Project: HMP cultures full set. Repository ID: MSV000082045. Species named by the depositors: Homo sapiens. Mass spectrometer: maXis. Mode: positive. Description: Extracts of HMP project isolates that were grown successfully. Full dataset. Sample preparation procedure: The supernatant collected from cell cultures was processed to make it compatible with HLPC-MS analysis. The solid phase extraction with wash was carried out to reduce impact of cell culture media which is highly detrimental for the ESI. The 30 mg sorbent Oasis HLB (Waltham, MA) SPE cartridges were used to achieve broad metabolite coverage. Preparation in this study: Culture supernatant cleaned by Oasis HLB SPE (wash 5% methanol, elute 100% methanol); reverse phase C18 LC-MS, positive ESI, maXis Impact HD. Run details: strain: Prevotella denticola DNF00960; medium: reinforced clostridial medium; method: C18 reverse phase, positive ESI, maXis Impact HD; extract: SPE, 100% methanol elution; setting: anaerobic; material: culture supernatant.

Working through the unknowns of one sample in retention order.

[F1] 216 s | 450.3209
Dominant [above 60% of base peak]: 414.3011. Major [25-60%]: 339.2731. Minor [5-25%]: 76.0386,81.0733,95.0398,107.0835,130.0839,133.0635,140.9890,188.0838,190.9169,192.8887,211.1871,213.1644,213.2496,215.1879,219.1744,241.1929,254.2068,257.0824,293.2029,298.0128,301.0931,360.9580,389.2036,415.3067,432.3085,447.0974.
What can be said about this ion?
Tentatively glycodeoxycholic acid, CC(CCC(=O)NCC(=O)O)C1CCC2C3CCC4CC(O)CCC4(C)C3CC(O)C12C or a related isomer (C26H43NO5, [M+H]+).

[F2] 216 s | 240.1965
Dominant [above 60% of base peak]: 222.1871 [C14H24NO+]. Minor [5-25%]: 110.0613 [C6H8NO+],113.0944,194.1538 [C12H20NO+],209.0587,223.1904,240.1952 [precursor]. Trace [below 5%]: 97.1014,107.0485,121.0807,133.0880,138.0972,152.0661,155.0716,161.1294,179.0638,179.1382,181.0184,182.1563,183.1009,188.0557,204.9548,210.0626,212.0266,216.9815,217.0818,222.0535,234.0060.
What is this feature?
Tentative composition C14H26NO2+.

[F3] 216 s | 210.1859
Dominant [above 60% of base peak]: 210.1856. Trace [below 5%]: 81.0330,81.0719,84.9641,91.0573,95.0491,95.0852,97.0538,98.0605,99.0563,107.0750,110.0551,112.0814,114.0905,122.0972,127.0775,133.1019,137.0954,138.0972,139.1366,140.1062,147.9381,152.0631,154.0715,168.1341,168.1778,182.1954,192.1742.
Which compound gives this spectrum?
Ion C13H24NO+, likely [M+H]+ of C13H23NO; structure open.

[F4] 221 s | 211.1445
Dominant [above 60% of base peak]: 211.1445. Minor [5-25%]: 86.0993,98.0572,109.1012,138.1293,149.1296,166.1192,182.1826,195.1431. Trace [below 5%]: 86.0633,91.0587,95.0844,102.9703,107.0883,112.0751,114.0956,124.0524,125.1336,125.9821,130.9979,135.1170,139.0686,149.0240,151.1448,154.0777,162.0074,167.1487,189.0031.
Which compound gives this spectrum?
Ion formula C11H19N2O2+; adduct and structure open. This scan alone may not settle the call.

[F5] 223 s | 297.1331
Dominant [above 60% of base peak]: 133.0643 [C9H9O+]. Minor [5-25%]: 82.0744,105.0706 [C8H9+],129.0532,133.1055,134.0683,136.1282,167.0700 [C9H11O3+],178.9346,215.1171,256.1133,280.2295,295.2296. Trace [below 5%]: 123.1170 [C9H15+],134.0536,136.0768,147.1163 [C11H15+],163.9815,165.1239,170.9313,232.9716,235.0053,241.0300,243.0980,250.1352,251.2017,263.0938,276.1471.
Annotation?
Ion C15H21O6+, likely [M+H]+ of C15H20O6; structure open. This scan alone may not settle the call.

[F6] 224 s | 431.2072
Dominant [above 60% of base peak]: 133.0662 [C9H9O+]. Minor [5-25%]: 134.0595,271.2339,272.2231,297.1313,391.1924,429.2795. Trace [below 5%]: 80.9478,81.0344,84.0880,105.0724,107.0876,111.1154,129.0517,136.9312,147.0640,154.9400,155.0144,176.9941,190.9636,195.9915,198.1948,212.1462,245.1646,247.0041,309.0190,320.1221,323.1455.
What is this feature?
Tentative composition C24H31O7+. This scan alone may not settle the call.

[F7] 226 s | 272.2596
Dominant [above 60% of base peak]: 272.2589 [precursor]. Minor [5-25%]: 226.2578,242.2471 [C15H32NO+],254.2495 [C16H32NO+]. Trace [below 5%]: 81.0729,82.0742,83.0854 [C6H11+],85.1024 [C6H13+],86.1032,97.0684,133.1013 [C10H13+],149.1177,154.9350,155.1163,171.0180,183.8726,190.9675,201.0696,213.9706,219.8076,225.1074,229.9855,230.1244,237.1138,243.1470,243.2358,244.0637,255.2518.
Identity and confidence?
Ion C16H34NO2+, likely [M+H]+ of C16H33NO2; structure open.

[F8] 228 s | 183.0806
Dominant [above 60% of base peak]: 105.0333 [C7H5O+ benzoyl],183.0808 [precursor]. Major [25-60%]: 106.0374. Minor [5-25%]: 112.1085,159.9693. Trace [below 5%]: 77.0342,86.0980,90.9479,105.0102,106.9478,110.0616,131.9674,136.9525,139.9621,139.9886,148.9779,154.9623,156.0453,159.9876,165.1046,165.9404,169.0562,171.0388.
Best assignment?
Likely Benzophenone, O=C(c1ccccc1)c1ccccc1 (C13H10O, [M+H]+). This scan alone may not settle the call.
Candidates for C13H10O [M+H]+, with the chance of each: Benzophenone, O=C(c1ccccc1)c1ccccc1: 0.86; something else: 0.14

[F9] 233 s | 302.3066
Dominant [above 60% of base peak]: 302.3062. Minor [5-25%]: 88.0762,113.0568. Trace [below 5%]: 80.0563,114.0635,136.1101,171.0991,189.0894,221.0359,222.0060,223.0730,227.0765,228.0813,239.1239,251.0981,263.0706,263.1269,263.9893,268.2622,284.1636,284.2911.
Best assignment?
Tentative composition C18H40NO2+. This scan alone may not settle the call.

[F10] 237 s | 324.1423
Dominant [above 60% of base peak]: 155.0316 [C5H8NaO4+],277.1404,324.1410 [precursor]. Major [25-60%]: 81.0701 [C6H9+],123.1181 [C9H15+]. Minor [5-25%]: 95.0870 [C7H11+],113.0488,115.0396 [C5H7O3+],124.1213,135.0815 [C9H11O+],149.0913,156.0358,187.0655,245.0924,277.0960,278.1454. Trace [below 5%]: 94.0677,109.1019 [C8H13+],133.0683,145.0853 [C7H13O3+],154.0226,181.0461,213.0885,218.9812,257.0969,268.0949,280.1469,286.0899.
Which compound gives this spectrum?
Ion C14H23NNaO6+, likely [M+Na]+ of C14H23NO6; structure open.

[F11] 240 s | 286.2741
Dominant [above 60% of base peak]: 286.2746 [precursor]. Minor [5-25%]: 256.2646 [C16H34NO+],268.2637 [C17H34NO+]. Trace [below 5%]: 74.9324,83.0850 [C6H11+],86.0637,106.0888,121.1004 [C9H13+],137.1325 [C10H17+],138.9906,149.1329 [C11H17+],153.9810,163.1432,195.1285,221.1888,226.2671,226.8732,227.2086,234.0675,240.2708 [C16H34N+],241.2800,250.2497,251.1456,251.2416,257.2668,269.2650,270.1605,270.2650.
What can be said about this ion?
Ion C17H36NO2+, likely [M+H]+ of C17H35NO2; structure open.

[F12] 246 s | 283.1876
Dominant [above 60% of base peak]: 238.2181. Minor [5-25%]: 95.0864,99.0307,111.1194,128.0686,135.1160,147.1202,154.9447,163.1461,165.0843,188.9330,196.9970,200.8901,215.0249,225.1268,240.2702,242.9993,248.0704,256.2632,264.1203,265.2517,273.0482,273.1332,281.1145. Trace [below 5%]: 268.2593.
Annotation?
Tentative composition C14H28NaO4+. Another ion of the same compound would help confirm this. Some main peaks are unassigned, so the spectrum may be mixed.

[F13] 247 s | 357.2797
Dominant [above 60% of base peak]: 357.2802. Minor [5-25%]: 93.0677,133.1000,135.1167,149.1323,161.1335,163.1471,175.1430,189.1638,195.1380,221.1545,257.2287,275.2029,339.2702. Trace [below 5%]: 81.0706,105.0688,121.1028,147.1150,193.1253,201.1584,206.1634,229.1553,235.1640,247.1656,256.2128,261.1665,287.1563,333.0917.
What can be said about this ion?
Ion formula C24H37O2+; adduct and structure open.

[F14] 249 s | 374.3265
Dominant [above 60% of base peak]: 255.2337 [C16H31O2+],374.3293 [precursor]. Minor [5-25%]: 95.0821,107.0532,110.0664,145.0994,190.9499,209.0453,210.0939,214.0276,225.9483,256.2372,265.9392,267.1068,298.9399,319.0845. Trace [below 5%]: 130.9285,131.0177,155.0865,161.9624,226.1228,257.9206,258.2412,277.0355,282.1115,321.1185,322.1000,370.3004.
Best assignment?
Tentative composition C21H44NO4+.

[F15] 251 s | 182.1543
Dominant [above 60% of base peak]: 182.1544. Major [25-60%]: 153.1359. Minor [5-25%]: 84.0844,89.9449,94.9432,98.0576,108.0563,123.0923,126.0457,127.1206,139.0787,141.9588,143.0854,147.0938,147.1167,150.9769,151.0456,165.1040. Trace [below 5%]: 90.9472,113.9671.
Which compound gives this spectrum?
Tentative composition C11H20NO+.
